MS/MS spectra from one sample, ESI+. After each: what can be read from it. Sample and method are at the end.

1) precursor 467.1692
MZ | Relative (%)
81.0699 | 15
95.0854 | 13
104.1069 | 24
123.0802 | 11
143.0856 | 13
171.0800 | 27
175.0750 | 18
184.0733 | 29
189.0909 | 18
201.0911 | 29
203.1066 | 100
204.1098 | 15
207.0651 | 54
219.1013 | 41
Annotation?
Low-mass fragments fit 143.0856 C11H11+, 104.1069 C5H14NO+, 95.0854 C7H11+, 81.0699 C6H9+. Often a marker: 104.1069 (choline); isomers are possible. tR 291 s.

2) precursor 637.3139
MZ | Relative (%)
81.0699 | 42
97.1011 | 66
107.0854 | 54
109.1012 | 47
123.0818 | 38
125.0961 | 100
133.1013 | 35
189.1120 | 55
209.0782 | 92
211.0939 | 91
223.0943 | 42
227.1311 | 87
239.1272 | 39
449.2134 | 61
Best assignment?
Low-mass fragments fit 133.1013 C10H13+, 109.1012 C8H13+, 107.0854 C8H11+, 97.1011 C7H13+, 81.0699 C6H9+. tR 291 s.

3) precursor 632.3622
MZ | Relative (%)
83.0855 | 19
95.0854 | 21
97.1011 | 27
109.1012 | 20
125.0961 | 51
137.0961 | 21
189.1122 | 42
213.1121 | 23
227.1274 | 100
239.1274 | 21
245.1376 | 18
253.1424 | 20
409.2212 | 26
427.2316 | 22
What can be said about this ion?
Ranked ion formulas (unconfirmed): C31H54NO12+ (score 0.16, explains 96%). Low-mass fragments fit 109.1012 C8H13+, 97.1011 C7H13+, 95.0854 C7H11+, 83.0855 C6H11+. tR 291 s.

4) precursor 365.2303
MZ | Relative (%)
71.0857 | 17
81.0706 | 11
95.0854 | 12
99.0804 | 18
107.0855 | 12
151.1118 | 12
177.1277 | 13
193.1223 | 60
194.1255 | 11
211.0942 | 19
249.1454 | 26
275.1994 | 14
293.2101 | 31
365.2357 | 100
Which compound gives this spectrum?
Low-mass fragments fit 107.0855 C8H11+, 95.0854 C7H11+, 81.0706 C6H9+, 71.0857 C5H11+. tR 292 s.

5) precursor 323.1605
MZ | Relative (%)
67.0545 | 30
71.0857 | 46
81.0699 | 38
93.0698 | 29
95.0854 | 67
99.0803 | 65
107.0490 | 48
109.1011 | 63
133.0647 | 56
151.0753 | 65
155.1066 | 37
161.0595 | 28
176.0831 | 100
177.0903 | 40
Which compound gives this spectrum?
Ranked ion formulas (unconfirmed): C16H23N2O5+ (score 0.23, explains 100%); C14H28O6P+ (score 0.17, explains 100%). Low-mass fragments fit 109.1011 C8H13+, 95.0854 C7H11+, 93.0698 C7H9+, 81.0699 C6H9+, 71.0857 C5H11+, 67.0545 C5H7+. tR 292 s.

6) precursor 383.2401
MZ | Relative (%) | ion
71.0857 | 15 | C5H11+
81.0698 | 23 | C6H9+
93.0698 | 14 | C7H9+
95.0853 | 30 | C7H11+
97.1010 | 14 | C7H13+
99.0803 | 18 | C6H11O+
107.0854 | 18 | C8H11+
109.1011 | 21 | C8H13+
125.0962 | 21 | 
183.0997 | 15 | 
192.1382 | 17 | 
193.1249 | 14 | 
293.2096 | 34 | C18H29O3+
383.2391 | 100 | C21H35O6+ (precursor)
Which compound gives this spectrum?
Best ion formula, uncertain: C21H35O6+. A better scan would help confirm this. tR 292 s.

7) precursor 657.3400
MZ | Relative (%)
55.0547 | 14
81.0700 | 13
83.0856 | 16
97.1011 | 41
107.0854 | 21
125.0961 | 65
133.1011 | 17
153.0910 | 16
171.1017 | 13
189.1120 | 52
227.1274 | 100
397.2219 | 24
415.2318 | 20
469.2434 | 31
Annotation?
Low-mass fragments fit 133.1011 C10H13+, 107.0854 C8H11+, 97.1011 C7H13+, 83.0856 C6H11+, 81.0700 C6H9+, 55.0547 C4H7+. tR 293 s.

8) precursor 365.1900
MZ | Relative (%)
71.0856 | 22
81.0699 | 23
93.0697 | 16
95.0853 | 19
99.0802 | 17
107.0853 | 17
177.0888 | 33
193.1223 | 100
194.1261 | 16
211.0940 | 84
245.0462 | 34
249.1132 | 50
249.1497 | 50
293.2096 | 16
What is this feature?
Low-mass fragments fit 107.0853 C8H11+, 95.0853 C7H11+, 93.0697 C7H9+, 81.0699 C6H9+, 71.0856 C5H11+. tR 293 s.

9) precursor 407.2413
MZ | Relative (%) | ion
71.0857 | 7 | C5H11+
81.0699 | 8 | C6H9+
93.0697 | 9 | C7H9+
95.0853 | 9 | C7H11+
99.0438 | 8 | C5H7O2+
107.0853 | 6 | C8H11+
109.1013 | 7 | C8H13+
123.0803 | 7 | 
125.0961 | 7 | 
209.0781 | 20 | C9H14NaO4+
245.0464 | 13 | 
249.1455 | 33 | C13H22NaO3+
257.0436 | 17 | 
407.2399 | 100 | C21H36NaO6+ (precursor)
Which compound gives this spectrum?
C21H36NaO6+; most likely C21H36O6 as [M+Na]+. No structure assigned. A better scan would help confirm this. tR 293 s.

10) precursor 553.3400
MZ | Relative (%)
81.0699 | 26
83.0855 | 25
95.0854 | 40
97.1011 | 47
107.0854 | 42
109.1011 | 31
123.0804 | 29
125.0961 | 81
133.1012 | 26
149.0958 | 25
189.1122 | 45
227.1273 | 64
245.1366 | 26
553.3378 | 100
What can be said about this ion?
Ranked ion formulas (unconfirmed): C30H49O9+ (score 0.12, explains 100%). Low-mass fragments fit 133.1012 C10H13+, 109.1011 C8H13+, 107.0854 C8H11+, 97.1011 C7H13+, 95.0854 C7H11+, 83.0855 C6H11+, 81.0699 C6H9+. tR 293 s.

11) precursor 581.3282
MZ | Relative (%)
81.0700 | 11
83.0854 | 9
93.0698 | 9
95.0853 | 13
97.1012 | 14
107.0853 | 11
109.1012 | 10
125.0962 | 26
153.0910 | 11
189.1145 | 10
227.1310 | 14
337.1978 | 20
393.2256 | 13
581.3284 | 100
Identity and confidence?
Low-mass fragments fit 109.1012 C8H13+, 107.0853 C8H11+, 97.1012 C7H13+, 95.0853 C7H11+, 93.0698 C7H9+, 83.0854 C6H11+, 81.0700 C6H9+. tR 294 s.

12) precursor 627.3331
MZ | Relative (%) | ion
83.0855 | 20 | C6H11+
93.0698 | 12 | C7H9+
95.0854 | 15 | C7H11+
97.1011 | 22 | C7H13+
107.0853 | 16 | C8H11+
125.0960 | 33 | 
135.1168 | 16 | C10H15+
163.1115 | 29 | C11H15O+
175.0967 | 12 | 
189.1120 | 26 | 
213.1119 | 36 | 
227.1274 | 100 | 
383.2062 | 16 | 
439.2317 | 14 | 
Annotation?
Best ion formula, uncertain: C26H48N6NaO10+. This spectrum alone may not be enough to confirm it. tR 294 s.
Structure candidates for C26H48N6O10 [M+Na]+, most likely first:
24% NCCCCN(O)C(=O)CCC(=O)NCCCCCN(O)C(=O)CCC(=O)NCCCCCN(O)C(=O)CCC(=O)O
76% none of these

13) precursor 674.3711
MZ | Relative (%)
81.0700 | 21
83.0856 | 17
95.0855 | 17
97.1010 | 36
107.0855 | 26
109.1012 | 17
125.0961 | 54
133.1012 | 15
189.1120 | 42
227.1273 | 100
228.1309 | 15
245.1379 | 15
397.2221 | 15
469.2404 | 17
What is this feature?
Low-mass fragments fit 133.1012 C10H13+, 109.1012 C8H13+, 107.0855 C8H11+, 97.1010 C7H13+, 95.0855 C7H11+, 83.0856 C6H11+, 81.0700 C6H9+. tR 294 s.

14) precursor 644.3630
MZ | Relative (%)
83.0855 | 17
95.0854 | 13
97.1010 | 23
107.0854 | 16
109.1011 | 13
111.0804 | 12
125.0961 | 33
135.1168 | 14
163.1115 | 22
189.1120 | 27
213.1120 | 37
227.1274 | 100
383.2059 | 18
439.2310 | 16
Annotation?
Ranked ion formulas (unconfirmed): C32H54NO12+ (score 0.17, explains 96%). Low-mass fragments fit 135.1168 C10H15+, 109.1011 C8H13+, 107.0854 C8H11+, 97.1010 C7H13+, 95.0854 C7H11+, 83.0855 C6H11+. tR 295 s.

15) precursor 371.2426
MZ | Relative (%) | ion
55.0546 | 17 | C4H7+
57.0703 | 100 | C4H9+
67.0545 | 21 | C5H7+
81.0699 | 11 | C6H9+
83.0855 | 26 | C6H11+
93.0697 | 27 | C7H9+
97.1011 | 70 | C7H13+
107.0854 | 21 | C8H11+
109.1011 | 24 | C8H13+
125.0961 | 85 | 
127.1117 | 48 | C8H15O+
189.1120 | 54 | C9H17O4+
227.1272 | 23 | C12H19O4+
371.2423 | 51 | C20H35O6+ (precursor)
Identity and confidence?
Best ion formula, uncertain: C20H35O6+. tR 296 s.

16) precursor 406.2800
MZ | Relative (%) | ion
57.0702 | 24 | C4H9+
97.1011 | 19 | C7H13+
125.0960 | 29 | 
127.1116 | 21 | C8H15O+
171.1013 | 7 | C9H15O3+
189.1120 | 33 | C9H17O4+
201.1485 | 100 | C11H21O3+
202.1518 | 14 | 
227.1274 | 40 | 
228.1305 | 7 | 
245.1377 | 49 | C12H21O5+
246.1411 | 7 | 
371.2422 | 25 | C20H35O6+
372.2461 | 7 | 
Annotation?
Best ion formula, uncertain: C20H40NO7+. tR 296 s.

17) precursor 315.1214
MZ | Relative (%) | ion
105.0334 | 17 | C7H5O+ benzoyl
106.0367 | 1 | 
149.0596 | 100 | C9H9O2+ (piece *CCOC(=O)c1ccccc1)
150.0629 | 11 | 
Annotation?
[M+H]+ of C18H18O5, probably Diethylene glycol dibenzoate, O=C(OCCOCCOC(=O)c1ccccc1)c1ccccc1. tR 296 s.
Structure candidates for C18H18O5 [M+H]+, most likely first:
84% Diethylene glycol dibenzoate, O=C(OCCOCCOC(=O)c1ccccc1)c1ccccc1
16% none of these

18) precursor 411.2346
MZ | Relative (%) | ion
57.0702 | 6 | C4H9+
67.0545 | 3 | C5H7+
81.0700 | 3 | C6H9+
93.0698 | 3 | C7H9+
95.0854 | 5 | C7H11+
99.0439 | 3 | C5H7O2+
107.0854 | 3 | C8H11+
109.1011 | 4 | C8H13+
125.0960 | 4 | 
127.1116 | 6 | C8H15O+
201.1483 | 14 | C11H21O3+
211.0939 | 27 | C9H16NaO4+
267.1196 | 5 | C12H20NaO5+
411.2346 | 100 | C20H36NaO7+ (precursor)
Which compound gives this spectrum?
Best ion formula, uncertain: C20H36NaO7+. tR 297 s.

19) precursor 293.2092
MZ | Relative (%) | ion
67.0545 | 11 | C5H7+
71.0857 | 11 | C5H11+
81.0699 | 17 | C6H9+
93.0698 | 12 | C7H9+
95.0490 | 11 | C6H7O+
95.0854 | 17 | C7H11+
99.0803 | 11 | C6H11O+
107.0854 | 12 | C8H11+
121.1010 | 10 | 
151.1116 | 21 | C10H15O+
179.1066 | 11 | C11H15O2+
275.1991 | 10 | C18H27O2+
277.2195 | 24 | 
293.2098 | 100 | C18H29O3+ (precursor)
What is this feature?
The ion is C18H29O3+. tR 298 s.

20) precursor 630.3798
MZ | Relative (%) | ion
95.0854 | 14 | C7H11+
97.1011 | 28 | C7H13+
107.0854 | 18 | C8H11+
125.0960 | 44 | 
133.1011 | 13 | C10H13+
135.1167 | 16 | C10H15+
163.1115 | 29 | C11H15O+
189.1120 | 37 | C9H17O4+
227.1274 | 100 | C12H19O4+
228.1308 | 18 | 
245.1378 | 13 | C12H21O5+
369.2267 | 22 | C20H33O6+
387.2374 | 17 | C20H35O7+
453.2483 | 12 | C24H37O8+
What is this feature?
C32H56NO11+; most likely C32H52O11 as [M+NH4]+. No structure assigned. tR 298 s.

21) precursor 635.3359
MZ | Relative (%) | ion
83.0856 | 14 | C6H11+
95.0853 | 14 | C7H11+
97.1010 | 26 | C7H13+
107.0855 | 18 | C8H11+
109.1012 | 18 | C8H13+
121.1011 | 14 | 
125.0962 | 42 | 
163.1111 | 16 | C11H15O+
189.1123 | 21 | C9H17O4+
227.1275 | 51 | C12H19O4+
249.1093 | 77 | C12H18NaO4+
409.2181 | 15 | C20H34NaO7+
447.2348 | 21 | 
635.3378 | 100 | C32H52NaO11+ (precursor)
Which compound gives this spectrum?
Best ion formula, uncertain: C32H52NaO11+. Another ion of the same compound would help confirm this. tR 298 s.

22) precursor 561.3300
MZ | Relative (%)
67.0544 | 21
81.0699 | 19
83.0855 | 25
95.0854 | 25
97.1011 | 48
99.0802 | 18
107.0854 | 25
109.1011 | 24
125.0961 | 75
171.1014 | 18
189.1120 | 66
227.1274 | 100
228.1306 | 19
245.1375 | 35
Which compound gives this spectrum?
Ranked ion formulas (unconfirmed): C34H45N2O5+ (score 0.17, explains 96%). Low-mass fragments fit 109.1011 C8H13+, 107.0854 C8H11+, 97.1011 C7H13+, 95.0854 C7H11+, 83.0855 C6H11+, 81.0699 C6H9+, 67.0544 C5H7+. tR 298 s.

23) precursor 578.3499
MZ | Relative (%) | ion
97.1011 | 27 | C7H13+
107.0854 | 10 | C8H11+
109.1012 | 13 | C8H13+
125.0961 | 46 | 
171.1015 | 14 | C9H15O3+
173.1171 | 11 | C9H17O3+
189.1121 | 64 | C9H17O4+
227.1275 | 100 | C12H19O4+
228.1307 | 17 | 
245.1377 | 30 | C12H21O5+
355.2108 | 10 | C19H31O6+
373.2219 | 10 | C19H33O7+
397.2219 | 11 | 
543.3149 | 14 | C28H47O10+
What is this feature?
Best ion formula, uncertain: C28H52NO11+. tR 299 s.

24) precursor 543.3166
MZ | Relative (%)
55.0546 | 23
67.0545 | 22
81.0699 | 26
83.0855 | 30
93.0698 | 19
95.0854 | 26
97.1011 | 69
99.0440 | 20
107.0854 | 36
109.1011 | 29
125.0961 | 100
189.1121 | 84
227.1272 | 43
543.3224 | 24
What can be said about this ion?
Ranked ion formulas (unconfirmed): C28H47O10+ (score 0.28, explains 96%). Low-mass fragments fit 109.1011 C8H13+, 107.0854 C8H11+, 97.1011 C7H13+, 95.0854 C7H11+, 93.0698 C7H9+, 83.0855 C6H11+, 81.0699 C6H9+, 67.0545 C5H7+, 55.0546 C4H7+. tR 299 s.

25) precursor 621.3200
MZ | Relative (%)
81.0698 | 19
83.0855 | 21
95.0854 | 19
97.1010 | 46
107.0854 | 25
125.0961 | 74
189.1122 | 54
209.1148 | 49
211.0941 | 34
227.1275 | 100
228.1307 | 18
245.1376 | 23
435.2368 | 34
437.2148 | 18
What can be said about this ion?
Low-mass fragments fit 107.0854 C8H11+, 97.1010 C7H13+, 95.0854 C7H11+, 83.0855 C6H11+, 81.0698 C6H9+. tR 299 s.

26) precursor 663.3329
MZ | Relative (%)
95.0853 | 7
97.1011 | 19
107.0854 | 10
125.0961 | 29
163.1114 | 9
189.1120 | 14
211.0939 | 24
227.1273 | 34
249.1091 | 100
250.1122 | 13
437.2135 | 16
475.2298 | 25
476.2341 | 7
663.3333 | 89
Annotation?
Low-mass fragments fit 107.0854 C8H11+, 97.1011 C7H13+, 95.0853 C7H11+. tR 299 s.

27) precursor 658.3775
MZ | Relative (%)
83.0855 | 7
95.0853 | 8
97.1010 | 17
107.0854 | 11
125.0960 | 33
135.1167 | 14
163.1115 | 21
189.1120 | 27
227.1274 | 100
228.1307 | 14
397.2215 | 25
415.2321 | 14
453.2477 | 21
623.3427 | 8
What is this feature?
Ranked ion formulas (unconfirmed): C33H56NO12+ (score 0.21, explains 95%). Low-mass fragments fit 135.1167 C10H15+, 107.0854 C8H11+, 97.1010 C7H13+, 95.0853 C7H11+, 83.0855 C6H11+. tR 300 s.

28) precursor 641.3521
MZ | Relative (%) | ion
81.0699 | 12 | C6H9+
83.0855 | 11 | C6H11+
93.0698 | 11 | C7H9+
95.0854 | 13 | C7H11+
97.1011 | 27 | C7H13+
107.0854 | 17 | C8H11+
125.0960 | 41 | 
135.1169 | 15 | C10H15+
163.1114 | 24 | C11H15O+
189.1121 | 29 | C9H17O4+
227.1274 | 100 | C12H19O4+
228.1307 | 14 | 
397.2214 | 21 | 
453.2473 | 15 | 
Annotation?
Best ion formula, uncertain: C31H54NaO12+. Another ion of the same compound would help confirm this. tR 300 s.

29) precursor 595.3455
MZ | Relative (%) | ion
67.0545 | 13 | C5H7+
81.0698 | 17 | C6H9+
83.0855 | 14 | C6H11+
93.0698 | 14 | C7H9+
95.0853 | 16 | C7H11+
97.1010 | 22 | C7H13+
107.0854 | 15 | C8H11+
109.1022 | 14 | C8H13+
123.0802 | 13 | 
125.0960 | 34 | 
189.1121 | 21 | C9H17O4+
227.1271 | 30 | C12H19O4+
455.2250 | 22 | C23H35O9+
595.3441 | 100 | C32H51O10+ (precursor)
What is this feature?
Best ion formula, uncertain: C32H51O10+. Another ion of the same compound would help confirm this. tR 300 s.

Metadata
Sample origin: Homo sapiens
Acquired on: Q Exactive
Study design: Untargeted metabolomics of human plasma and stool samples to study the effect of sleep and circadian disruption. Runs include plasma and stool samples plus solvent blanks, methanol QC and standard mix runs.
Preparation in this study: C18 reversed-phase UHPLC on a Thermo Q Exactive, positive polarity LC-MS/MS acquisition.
Material: feces
Method: C18 RP-UHPLC, positive mode, Q Exactive
Data set: ONR HumanStudy
Accession: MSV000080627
